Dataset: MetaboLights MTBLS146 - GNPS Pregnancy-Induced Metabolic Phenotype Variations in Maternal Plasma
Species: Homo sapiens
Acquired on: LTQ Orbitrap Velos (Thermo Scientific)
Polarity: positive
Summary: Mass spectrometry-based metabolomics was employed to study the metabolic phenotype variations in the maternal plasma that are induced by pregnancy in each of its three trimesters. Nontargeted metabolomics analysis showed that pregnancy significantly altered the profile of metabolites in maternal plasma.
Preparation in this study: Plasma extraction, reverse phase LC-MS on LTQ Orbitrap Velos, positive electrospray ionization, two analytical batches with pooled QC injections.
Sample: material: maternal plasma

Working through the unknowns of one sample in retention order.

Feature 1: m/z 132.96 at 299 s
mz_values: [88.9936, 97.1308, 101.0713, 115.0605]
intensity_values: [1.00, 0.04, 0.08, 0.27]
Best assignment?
Reads as inorganic or metal-containing ion. A better scan would help confirm this. (p = 0.78)

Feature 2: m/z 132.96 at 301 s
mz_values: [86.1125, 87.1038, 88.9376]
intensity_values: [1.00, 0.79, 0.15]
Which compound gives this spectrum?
Reads as inorganic or metal-containing ion. A better scan would help confirm this. (p = 0.78)

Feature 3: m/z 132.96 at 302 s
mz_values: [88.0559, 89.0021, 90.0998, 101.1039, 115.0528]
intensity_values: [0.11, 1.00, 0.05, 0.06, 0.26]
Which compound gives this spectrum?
Reads as inorganic or metal-containing ion. A better scan would help confirm this. (p = 0.78)

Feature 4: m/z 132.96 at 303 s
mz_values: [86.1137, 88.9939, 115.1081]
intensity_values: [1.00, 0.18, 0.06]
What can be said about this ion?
Reads as inorganic or metal-containing ion. A better scan would help confirm this. (p = 0.78)

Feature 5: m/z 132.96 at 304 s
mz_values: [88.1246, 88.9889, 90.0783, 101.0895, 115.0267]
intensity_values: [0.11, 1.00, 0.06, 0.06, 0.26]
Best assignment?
Reads as inorganic or metal-containing ion. A better scan would help confirm this. (p = 0.78)

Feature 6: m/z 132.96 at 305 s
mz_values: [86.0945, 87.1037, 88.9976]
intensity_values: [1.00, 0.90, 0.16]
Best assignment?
Reads as inorganic or metal-containing ion. A better scan would help confirm this. (p = 0.78)

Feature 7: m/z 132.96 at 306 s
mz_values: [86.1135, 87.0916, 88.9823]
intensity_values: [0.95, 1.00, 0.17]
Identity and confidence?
Reads as inorganic or metal-containing ion. A better scan would help confirm this. (p = 0.78)

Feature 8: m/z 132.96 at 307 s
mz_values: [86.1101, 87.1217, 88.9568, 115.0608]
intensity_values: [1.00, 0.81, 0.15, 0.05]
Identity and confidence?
Reads as inorganic or metal-containing ion. A better scan would help confirm this. (p = 0.78)

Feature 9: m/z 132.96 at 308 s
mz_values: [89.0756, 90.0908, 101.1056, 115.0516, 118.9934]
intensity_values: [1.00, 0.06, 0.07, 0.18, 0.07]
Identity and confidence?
Reads as inorganic or metal-containing ion. A better scan would help confirm this. (p = 0.78)

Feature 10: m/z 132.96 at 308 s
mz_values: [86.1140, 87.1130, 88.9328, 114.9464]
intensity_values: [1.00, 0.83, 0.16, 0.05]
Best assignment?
Reads as inorganic or metal-containing ion. A better scan would help confirm this. (p = 0.78)

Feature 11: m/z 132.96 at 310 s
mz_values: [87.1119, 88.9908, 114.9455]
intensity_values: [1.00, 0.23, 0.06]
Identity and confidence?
Reads as inorganic or metal-containing ion. A better scan would help confirm this. (p = 0.78)

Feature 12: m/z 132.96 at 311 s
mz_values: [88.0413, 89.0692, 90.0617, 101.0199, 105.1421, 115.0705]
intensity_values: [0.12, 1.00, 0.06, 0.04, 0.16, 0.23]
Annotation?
Reads as inorganic or metal-containing ion. A better scan would help confirm this. (p = 0.78)

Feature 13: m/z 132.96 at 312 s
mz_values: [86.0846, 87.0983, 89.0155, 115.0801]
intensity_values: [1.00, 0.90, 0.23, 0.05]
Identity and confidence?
Reads as inorganic or metal-containing ion. A better scan would help confirm this. (p = 0.78)

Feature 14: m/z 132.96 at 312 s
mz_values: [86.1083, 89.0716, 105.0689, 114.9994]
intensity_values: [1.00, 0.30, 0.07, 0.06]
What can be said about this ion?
Reads as inorganic or metal-containing ion. A better scan would help confirm this. (p = 0.78)

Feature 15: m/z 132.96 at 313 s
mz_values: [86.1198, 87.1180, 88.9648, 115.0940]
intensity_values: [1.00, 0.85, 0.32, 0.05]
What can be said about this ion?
Reads as inorganic or metal-containing ion. A better scan would help confirm this. (p = 0.78)

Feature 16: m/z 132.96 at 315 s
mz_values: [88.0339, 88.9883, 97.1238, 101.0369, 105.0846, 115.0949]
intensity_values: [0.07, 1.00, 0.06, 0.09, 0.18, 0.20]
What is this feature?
Reads as inorganic or metal-containing ion. A better scan would help confirm this. (p = 0.78)

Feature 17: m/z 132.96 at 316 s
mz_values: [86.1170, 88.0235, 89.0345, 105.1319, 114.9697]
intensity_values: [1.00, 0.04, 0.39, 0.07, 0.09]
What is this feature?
Reads as inorganic or metal-containing ion. A better scan would help confirm this. (p = 0.78)

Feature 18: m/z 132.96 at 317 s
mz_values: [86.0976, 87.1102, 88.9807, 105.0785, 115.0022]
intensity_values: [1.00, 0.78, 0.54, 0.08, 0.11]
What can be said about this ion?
Reads as inorganic or metal-containing ion. A better scan would help confirm this. (p = 0.78)

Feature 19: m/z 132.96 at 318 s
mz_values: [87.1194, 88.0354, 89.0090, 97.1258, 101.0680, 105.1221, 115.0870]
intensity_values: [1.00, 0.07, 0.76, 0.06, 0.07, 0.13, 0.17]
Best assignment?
Reads as inorganic or metal-containing ion. A better scan would help confirm this. (p = 0.78)
